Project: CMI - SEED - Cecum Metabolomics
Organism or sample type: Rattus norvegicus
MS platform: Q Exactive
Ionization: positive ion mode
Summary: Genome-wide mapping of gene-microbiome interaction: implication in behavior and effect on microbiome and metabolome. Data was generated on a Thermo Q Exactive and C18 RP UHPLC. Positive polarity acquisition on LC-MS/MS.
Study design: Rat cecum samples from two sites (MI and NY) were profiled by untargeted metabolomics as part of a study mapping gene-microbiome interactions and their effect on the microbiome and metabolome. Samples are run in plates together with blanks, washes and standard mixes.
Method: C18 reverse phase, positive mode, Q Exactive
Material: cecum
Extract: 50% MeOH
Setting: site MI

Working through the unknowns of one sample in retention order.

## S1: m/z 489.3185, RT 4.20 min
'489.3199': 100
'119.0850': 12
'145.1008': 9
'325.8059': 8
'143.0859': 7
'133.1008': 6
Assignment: Tentative composition C29H45O6+. A better scan would help confirm this.
Fragment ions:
119.0850 = C9H11+
133.1008 = C10H13+
143.0859 = C11H11+
145.1008 = C11H13+
489.3199 = C29H45O6+ precursor

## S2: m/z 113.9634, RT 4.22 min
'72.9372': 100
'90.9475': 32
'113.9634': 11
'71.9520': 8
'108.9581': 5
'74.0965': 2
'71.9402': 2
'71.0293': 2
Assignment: Reads as iron adduct ion (FeC2H4NO+).

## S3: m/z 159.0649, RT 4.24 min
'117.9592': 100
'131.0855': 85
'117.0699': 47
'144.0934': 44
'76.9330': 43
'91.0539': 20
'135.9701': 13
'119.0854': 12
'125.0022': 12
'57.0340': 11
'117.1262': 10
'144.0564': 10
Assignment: Tentative composition C7H11O4+. A better scan would help confirm this.

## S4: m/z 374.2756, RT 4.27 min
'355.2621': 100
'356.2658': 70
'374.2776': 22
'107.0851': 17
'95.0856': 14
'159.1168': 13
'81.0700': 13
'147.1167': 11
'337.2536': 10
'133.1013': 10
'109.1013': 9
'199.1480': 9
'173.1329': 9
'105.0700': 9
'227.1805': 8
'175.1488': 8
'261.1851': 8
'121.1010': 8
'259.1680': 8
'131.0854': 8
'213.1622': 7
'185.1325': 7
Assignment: Tentative composition C24H37O3+. What was isolated is the M+1 isotope of that ion.

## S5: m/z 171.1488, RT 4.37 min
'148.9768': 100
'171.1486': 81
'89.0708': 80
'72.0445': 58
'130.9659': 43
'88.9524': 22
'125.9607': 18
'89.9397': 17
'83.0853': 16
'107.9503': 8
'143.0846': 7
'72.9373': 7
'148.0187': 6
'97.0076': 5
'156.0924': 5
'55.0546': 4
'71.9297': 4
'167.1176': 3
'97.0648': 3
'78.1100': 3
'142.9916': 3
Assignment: Tentative composition C9H19N2O+.

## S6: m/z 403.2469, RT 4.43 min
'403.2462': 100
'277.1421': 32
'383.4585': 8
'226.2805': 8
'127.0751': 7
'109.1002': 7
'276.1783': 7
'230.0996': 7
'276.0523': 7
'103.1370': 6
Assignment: Tentative composition C24H35O5+.
Fragment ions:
109.1002 = C8H13+
127.0751 = C7H11O2+
277.1421 = C16H21O4+
403.2462 = C24H35O5+ precursor
Possible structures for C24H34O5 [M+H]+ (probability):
COCOc1cc2c(cc1CC=C(C)CCC=C(C)CCC1OC1(C)C)OCO2, p=0.09
COC1=C(OCC2CC=C(C)CC2)CC2OC(O)C3C=C(C(C)=O)CCC3C2C1, p=0.04
not listed, p=0.87

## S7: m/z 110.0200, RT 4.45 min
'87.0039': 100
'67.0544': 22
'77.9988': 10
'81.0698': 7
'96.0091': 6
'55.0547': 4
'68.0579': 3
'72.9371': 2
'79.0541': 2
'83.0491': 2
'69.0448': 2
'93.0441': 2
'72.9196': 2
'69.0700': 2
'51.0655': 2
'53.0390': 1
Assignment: No confident match or formula.

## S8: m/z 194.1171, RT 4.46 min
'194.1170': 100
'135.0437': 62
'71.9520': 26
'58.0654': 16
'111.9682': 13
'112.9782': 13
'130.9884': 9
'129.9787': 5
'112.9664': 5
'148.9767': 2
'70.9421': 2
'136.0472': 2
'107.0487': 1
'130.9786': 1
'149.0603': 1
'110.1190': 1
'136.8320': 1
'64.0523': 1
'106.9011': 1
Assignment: Likely formula C11H16NO2 ([M]+, ion C11H16NO2+).
Fragment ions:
58.0654 = C3H8N+
135.0437 = C8H7O2+ (loss of C3H9N)
194.1170 = C11H16NO2+ precursor
Possible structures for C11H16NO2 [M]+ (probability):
(4-carboxyphenyl)methyl-trimethylazanium, C[N+](C)(C)Cc1ccc(C(=O)O)cc1, p=0.48
(3-carboxyphenyl)methyl-trimethylazanium, C[N+](C)(C)Cc1cccc(C(=O)O)c1, p=0.03
not listed, p=0.49

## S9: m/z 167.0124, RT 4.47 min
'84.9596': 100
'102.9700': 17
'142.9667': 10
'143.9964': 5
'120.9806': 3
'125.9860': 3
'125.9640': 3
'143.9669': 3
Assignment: Reads as inorganic or metal-containing ion.

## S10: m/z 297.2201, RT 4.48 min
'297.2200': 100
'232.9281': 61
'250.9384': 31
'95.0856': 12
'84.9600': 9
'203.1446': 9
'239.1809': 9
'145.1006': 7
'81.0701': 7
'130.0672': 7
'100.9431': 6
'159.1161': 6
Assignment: Composition C21H29O+; not identified further. A better scan would help confirm this.

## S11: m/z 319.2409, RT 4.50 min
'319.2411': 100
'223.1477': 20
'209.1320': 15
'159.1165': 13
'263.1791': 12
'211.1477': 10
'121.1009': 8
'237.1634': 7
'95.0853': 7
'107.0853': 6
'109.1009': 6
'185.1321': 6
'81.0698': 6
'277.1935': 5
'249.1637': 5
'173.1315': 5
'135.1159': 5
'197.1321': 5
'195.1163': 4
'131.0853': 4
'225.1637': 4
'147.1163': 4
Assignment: Tentative composition C24H31+.
Fragment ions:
81.0698 = C6H9+
95.0853 = C7H11+
107.0853 = C8H11+
109.1009 = C8H13+
121.1009 = C9H13+
131.0853 = C10H11+
135.1159 = C10H15+
147.1163 = C11H15+
159.1165 = C12H15+
173.1315 = C13H17+
185.1321 = C14H17+
195.1163 = C15H15+
197.1321 = C15H17+
209.1320 = C16H17+
211.1477 = C16H19+
223.1477 = C17H19+ (loss of C7H12)
225.1637 = C17H21+ (loss of C7H10)
237.1634 = C18H21+ (loss of C6H10)
249.1637 = C19H21+ (loss of C5H10)
263.1791 = C20H23+ (loss of C4H8)
277.1935 = C21H25+ (loss of C3H6)
319.2411 = C24H31+ precursor

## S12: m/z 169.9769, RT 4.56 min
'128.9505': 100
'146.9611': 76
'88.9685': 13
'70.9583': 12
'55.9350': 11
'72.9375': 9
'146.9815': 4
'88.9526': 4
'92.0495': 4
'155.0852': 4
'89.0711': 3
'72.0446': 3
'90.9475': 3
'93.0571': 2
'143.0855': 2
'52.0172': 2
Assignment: Reads as inorganic or metal-containing ion.

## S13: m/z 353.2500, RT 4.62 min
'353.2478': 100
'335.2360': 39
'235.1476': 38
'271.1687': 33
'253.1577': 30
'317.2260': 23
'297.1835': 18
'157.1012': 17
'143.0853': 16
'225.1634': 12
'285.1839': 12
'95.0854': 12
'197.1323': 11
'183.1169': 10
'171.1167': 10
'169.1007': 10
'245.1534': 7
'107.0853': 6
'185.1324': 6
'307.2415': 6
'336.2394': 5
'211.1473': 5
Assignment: Fragments with one fitting formula: 143.0853 C11H11+, 107.0853 C8H11+, 95.0854 C7H11+.

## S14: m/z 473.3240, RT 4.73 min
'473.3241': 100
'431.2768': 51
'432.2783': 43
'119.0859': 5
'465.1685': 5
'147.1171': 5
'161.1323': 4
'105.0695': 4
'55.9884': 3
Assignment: Tentative composition C27H46NaO5+.
Fragment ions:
105.0695 = C8H9+
119.0859 = C9H11+
147.1171 = C11H15+
161.1323 = C12H17+
431.2768 = C24H40NaO5+ (loss of C3H6)
473.3241 = C27H46NaO5+ precursor
Possible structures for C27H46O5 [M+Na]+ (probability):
CC(C)OC(=O)CCC(C)C1CCC2C3C(O)C(O)C4CC(O)CCC4(C)C3CCC12C, p=0.30
CCCOC(=O)CCC(C)C1CCC2C3C(O)CC4CC(O)CCC4(C)C3CC(O)C12C, p=0.04
CC(C)OC1CC2CC(O)CCC2(C)C2CC(O)C3(C)C(C(C)CCC(=O)O)CCC3C12, p=0.03
CC(C)OC(=O)CCC(C)C1CCC2C3C(O)CC4CC(O)CCC4(C)C3CC(O)C12C, p=0.03
not listed, p=0.60

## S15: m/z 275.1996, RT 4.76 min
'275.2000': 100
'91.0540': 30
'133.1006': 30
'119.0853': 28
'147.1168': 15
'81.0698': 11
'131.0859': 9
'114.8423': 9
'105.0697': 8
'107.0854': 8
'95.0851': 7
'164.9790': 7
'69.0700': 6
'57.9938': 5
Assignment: Composition C18H27O2+; not identified further. A better scan would help confirm this.
Fragment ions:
69.0700 = C5H9+
81.0698 = C6H9+
91.0540 = C7H7+
95.0851 = C7H11+
105.0697 = C8H9+
107.0854 = C8H11+
119.0853 = C9H11+
131.0859 = C10H11+
133.1006 = C10H13+
147.1168 = C11H15+
275.2000 = C18H27O2+ precursor
Possible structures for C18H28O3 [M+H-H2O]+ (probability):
FA 18:4+1O, CCC=CCC1C(=O)C=CC1CCCCCCCC(=O)O, p=0.20
not listed, p=0.80

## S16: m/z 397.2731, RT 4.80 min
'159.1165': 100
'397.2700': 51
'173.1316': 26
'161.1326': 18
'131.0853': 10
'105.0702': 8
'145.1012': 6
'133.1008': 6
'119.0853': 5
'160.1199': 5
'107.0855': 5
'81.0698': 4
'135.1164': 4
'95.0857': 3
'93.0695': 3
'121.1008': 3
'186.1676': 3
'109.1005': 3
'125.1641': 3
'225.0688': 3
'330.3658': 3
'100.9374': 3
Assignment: Tentative formulas, best first: C26H37O3+, score 0.87. If C26H37O3+: main product ions: 173.1316 C13H17+, 161.1326 C12H17+, 159.1165 C12H15+, 145.1012 C11H13+, 133.1008 C10H13+, 131.0853 C10H11+, 119.0853 C9H11+, 107.0855 C8H11+, 105.0702 C8H9+, 81.0698 C6H9+.

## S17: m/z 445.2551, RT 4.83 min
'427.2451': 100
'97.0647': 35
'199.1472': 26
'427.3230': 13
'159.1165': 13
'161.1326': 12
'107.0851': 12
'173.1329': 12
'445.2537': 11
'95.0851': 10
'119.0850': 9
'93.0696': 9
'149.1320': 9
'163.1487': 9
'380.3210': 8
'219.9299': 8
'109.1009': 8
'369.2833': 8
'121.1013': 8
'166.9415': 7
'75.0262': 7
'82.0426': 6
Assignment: Likely formula C24H38O6 ([M+Na]+, ion C24H38NaO6+). Likely class: Steroids and steroid derivatives.
Fragment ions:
93.0696 = C7H9+
95.0851 = C7H11+
97.0647 = C6H9O+
107.0851 = C8H11+
109.1009 = C8H13+
119.0850 = C9H11+
121.1013 = C9H13+
149.1320 = C11H17+
159.1165 = C12H15+
161.1326 = C12H17+
163.1487 = C12H19+
173.1329 = C13H17+
199.1472 = C15H19+
427.2451 = C24H36NaO5+ (loss of H2O)
445.2537 = C24H38NaO6+ precursor

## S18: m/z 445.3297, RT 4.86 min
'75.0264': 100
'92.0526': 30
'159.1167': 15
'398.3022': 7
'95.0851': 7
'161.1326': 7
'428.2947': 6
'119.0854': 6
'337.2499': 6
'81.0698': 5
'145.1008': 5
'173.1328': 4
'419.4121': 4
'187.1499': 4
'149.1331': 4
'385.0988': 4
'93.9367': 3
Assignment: Fragments with one fitting formula: 161.1326 C12H17+, 159.1167 C12H15+, 119.0854 C9H11+, 95.0851 C7H11+.

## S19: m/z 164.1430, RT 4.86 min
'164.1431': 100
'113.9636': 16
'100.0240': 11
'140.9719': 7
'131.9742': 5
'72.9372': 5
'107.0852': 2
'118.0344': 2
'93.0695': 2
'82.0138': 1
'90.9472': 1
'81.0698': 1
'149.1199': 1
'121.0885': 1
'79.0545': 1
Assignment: Reads as inorganic or metal-containing ion. A better scan would help confirm this.

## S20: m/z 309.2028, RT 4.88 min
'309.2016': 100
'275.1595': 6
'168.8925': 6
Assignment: Tentative composition C16H30NaO4+. A better scan would help confirm this.

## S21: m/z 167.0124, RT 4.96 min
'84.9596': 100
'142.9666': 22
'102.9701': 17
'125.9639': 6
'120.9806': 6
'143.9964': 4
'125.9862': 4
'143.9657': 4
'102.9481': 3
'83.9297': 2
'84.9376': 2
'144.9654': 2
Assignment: Reads as inorganic or metal-containing ion.

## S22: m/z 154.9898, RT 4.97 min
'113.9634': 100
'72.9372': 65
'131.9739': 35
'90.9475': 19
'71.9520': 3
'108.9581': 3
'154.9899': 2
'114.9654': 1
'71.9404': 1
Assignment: Reads as inorganic or metal-containing ion.
